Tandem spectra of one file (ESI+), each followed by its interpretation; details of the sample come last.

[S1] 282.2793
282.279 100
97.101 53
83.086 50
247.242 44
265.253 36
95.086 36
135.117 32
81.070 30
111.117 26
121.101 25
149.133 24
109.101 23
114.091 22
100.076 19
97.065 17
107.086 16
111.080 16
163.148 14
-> A weak lead: FA 18:1 amide, C18H35NO, [M+H]+. Estimated probability 0.52. tR 11.2 min.
Annotated peaks: 81.070 C6H9+; 83.086 C6H11+ (C12H25NO lost); 95.086 C7H11+ (C11H25NO lost); 97.065 C6H9O+ (C12H27N lost); 97.101 C7H13+ (C11H23NO lost); 100.076 C5H10NO+ (C13H26 lost); 107.086 C8H11+ (C10H25NO lost); 109.101 C8H13+ (C10H23NO lost); 111.080 C7H11O+ (C11H25N lost); 111.117 C8H15+ (C10H21NO lost); 114.091 C6H12NO+ (C12H24 lost); 121.101 C9H13+ (C9H23NO lost); 135.117 C10H15+ (C8H21NO lost); 149.133 C11H17+ (C7H19NO lost); 247.242 C18H31+ (H2O + NH3 lost); 265.253 C18H33O+ (NH3 lost); 282.279 C18H36NO+ precursor

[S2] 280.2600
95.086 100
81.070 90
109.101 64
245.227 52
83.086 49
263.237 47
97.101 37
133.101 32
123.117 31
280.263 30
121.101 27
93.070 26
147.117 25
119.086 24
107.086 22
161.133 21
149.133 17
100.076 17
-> No formula scored well. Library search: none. tR 11.2 min.

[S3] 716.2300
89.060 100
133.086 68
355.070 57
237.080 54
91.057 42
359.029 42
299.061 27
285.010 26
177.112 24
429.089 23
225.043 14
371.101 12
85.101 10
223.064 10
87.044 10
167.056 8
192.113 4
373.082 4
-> Reads as siloxane background ion. Estimated probability 0.95. tR 11.2 min.

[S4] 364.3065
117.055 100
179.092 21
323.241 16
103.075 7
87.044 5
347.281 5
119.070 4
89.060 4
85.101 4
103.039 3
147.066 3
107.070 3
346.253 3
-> Tentatively methyl 2-[2-(2-dodecoxyethoxy)ethoxy]acetate, CCCCCCCCCCCCOCCOCCOCC(=O)OC or a related isomer (C19H38O5, [M+NH4]+). Estimated probability 0.54. tR 11.2 min.
Annotated peaks: 87.044 C4H7O2+; 103.075 C5H11O2+; 117.055 C5H9O3+; 119.070 C5H11O3+; 179.092 C7H15O5+ (C12H27N lost); 347.281 C19H39O5+ (NH3 lost)
Possible structures for C19H38O5 [M+NH4]+ (probability): 0.54 methyl 2-[2-(2-dodecoxyethoxy)ethoxy]acetate, CCCCCCCCCCCCOCCOCCOCC(=O)OC; 0.46 none of these

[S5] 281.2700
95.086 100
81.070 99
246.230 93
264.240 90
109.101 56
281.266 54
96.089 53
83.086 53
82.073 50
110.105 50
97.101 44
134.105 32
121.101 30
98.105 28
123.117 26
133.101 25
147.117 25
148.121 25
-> By mass alone: 81.070 C6H9+. No formula scored well. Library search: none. tR 11.3 min.

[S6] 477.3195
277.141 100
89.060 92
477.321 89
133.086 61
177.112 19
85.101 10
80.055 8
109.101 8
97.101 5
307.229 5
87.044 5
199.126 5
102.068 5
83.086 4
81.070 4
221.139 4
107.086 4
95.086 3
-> Best ion formula, uncertain: C26H46NaO6+. This ion alone may not settle the call. Estimated probability 0.74. tR 11.2 min.
Annotated peaks: 83.086 C6H11+; 85.101 C6H13+; 87.044 C4H7O2+; 97.101 C7H13+; 109.101 C8H13+; 277.141 C14H22NaO4+; 477.321 C26H46NaO6+ precursor

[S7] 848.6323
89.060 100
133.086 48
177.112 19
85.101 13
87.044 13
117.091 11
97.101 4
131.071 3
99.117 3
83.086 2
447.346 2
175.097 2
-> Likely formula C42H86O15 ([M+NH4]+, ion C42H90NO15+). Likely class: Organooxygen compounds. Estimated probability 0.79. tR 11.2 min.
Annotated peaks: 85.101 C6H13+; 87.044 C4H7O2+; 89.060 C4H9O2+; 117.091 C6H13O2+; 133.086 C6H13O3+; 177.112 C8H17O4+
Possible structures for C42H86O15 [M+NH4]+ (probability): 0.47 CCCCCCCCCCCCCCOCCOCCOCCOCCOCCOCCOCCOCCOCCOCCOCCOCCOCCOCCO; 0.53 none of these

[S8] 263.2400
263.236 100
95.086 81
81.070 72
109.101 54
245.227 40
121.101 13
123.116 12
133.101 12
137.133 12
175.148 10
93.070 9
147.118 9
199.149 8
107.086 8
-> No formula scored well. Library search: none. tR 11.2 min.

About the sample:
Source given for the study: environmental samples
Instrument: Q Exactive
Preparation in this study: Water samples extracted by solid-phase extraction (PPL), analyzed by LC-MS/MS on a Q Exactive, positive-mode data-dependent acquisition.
Extract: solid-phase extraction (PPL)
Setting: coral reef, Moorea
Material: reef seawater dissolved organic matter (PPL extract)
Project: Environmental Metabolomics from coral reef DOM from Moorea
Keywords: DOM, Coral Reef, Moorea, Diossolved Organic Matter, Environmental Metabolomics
